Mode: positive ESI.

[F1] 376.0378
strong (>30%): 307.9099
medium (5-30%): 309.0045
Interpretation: The ion is C15H17Cl3N3O2+. A better scan would help confirm this. Much of the strong signal is not assigned to this ion. It comes off at 2467 s. Energy setting: 35.

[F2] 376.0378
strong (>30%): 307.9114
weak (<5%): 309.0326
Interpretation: The ion is C15H17Cl3N3O2+. A better scan would help confirm this. Much of the strong signal is not assigned to this ion. It comes off at 2469 s. Energy setting: 35.

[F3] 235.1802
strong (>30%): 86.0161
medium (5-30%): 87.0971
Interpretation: Best ion formula, uncertain: C14H23N2O+. It comes off at 2470 s. Energy setting: 35.

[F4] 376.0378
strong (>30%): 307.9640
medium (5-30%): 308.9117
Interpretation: [M+H]+ of C15H16Cl3N3O2; a weak lead is Prochloraz, CCCN(CCOc1c(Cl)cc(Cl)cc1Cl)C(=O)n1ccnc1 or something close to it. It comes off at 2472 s. Energy setting: 35.
Ranked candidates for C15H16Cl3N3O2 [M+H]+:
  0.47 Prochloraz, CCCN(CCOc1c(Cl)cc(Cl)cc1Cl)C(=O)n1ccnc1
  0.53 something else

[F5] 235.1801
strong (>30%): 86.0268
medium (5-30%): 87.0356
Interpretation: Best ion formula, uncertain: C14H23N2O+. Much of the strong signal is not assigned to this ion. It comes off at 2475 s. Energy setting: 35.

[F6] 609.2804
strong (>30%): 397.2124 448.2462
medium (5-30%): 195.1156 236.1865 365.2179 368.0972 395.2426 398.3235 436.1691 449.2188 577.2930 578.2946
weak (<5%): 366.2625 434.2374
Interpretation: Tentatively Reserpine, COC(=O)C1C2CC3c4[nH]c5cc(OC)ccc5c4CCN3CC2CC(OC(=O)c2cc(OC)c(OC)c(OC)c2)C1OC (C33H40N2O9, [M+H]+). It comes off at 2476 s. Energy setting: 35.
Peak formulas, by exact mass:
  195.1156 C15H15+
  236.1865 C11H26NO4+
  365.2179 C17H33O8+
  368.0972 C16H18NO9+
  448.2462 C28H34NO4+ (C5H7NO5 lost)
Ranked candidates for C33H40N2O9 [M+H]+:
  0.56 Reserpine, COC(=O)C1C2CC3c4[nH]c5cc(OC)ccc5c4CCN3CC2CC(OC(=O)c2cc(OC)c(OC)c(OC)c2)C1OC
  0.07 Methoserpidine, COC(=O)C1C2CC3c4[nH]c5ccc(OC)cc5c4CCN3CC2CC(OC(=O)c2cc(OC)c(OC)c(OC)c2)C1OC
  0.37 something else

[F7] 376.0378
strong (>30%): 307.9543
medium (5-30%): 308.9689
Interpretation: Best ion formula, uncertain: C15H17Cl3N3O2+. Much of the strong signal is not assigned to this ion. It comes off at 2477 s. Energy setting: 35.

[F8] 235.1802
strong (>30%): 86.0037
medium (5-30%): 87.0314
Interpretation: Best ion formula, uncertain: C14H23N2O+. It comes off at 2478 s. Energy setting: 35.

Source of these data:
Organism listed for the study: Cucurbita maxima
Acquired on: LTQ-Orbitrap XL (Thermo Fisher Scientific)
This injection: isolate: KDRI2022_SE67_CM0001; tissue: fruit; organism: Cucurbita maxima; treatment: raw
Title: LC-MS analysis of boiled squash
